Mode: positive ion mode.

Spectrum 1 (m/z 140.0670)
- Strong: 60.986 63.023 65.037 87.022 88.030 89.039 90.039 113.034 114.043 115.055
Best ion formula, uncertain: C5H11NNaO2+. This scan alone may not settle the call. Much of the strong signal is not assigned to this ion. Elutes at 1.1 min.

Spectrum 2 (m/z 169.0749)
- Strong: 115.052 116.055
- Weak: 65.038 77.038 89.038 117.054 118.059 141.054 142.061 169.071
Ion formula C11H9N2+; adduct and structure open. This scan alone may not settle the call. Much of the strong signal is not assigned to this ion. Elutes at 1.1 min.

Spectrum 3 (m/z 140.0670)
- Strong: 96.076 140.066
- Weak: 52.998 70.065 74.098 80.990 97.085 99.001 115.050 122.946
Best ion formula, uncertain: C5H11NNaO2+. This scan alone may not settle the call. Elutes at 1.1 min.

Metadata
Source: Antarctic bacteria
MS platform: Agilent QTOF
Study: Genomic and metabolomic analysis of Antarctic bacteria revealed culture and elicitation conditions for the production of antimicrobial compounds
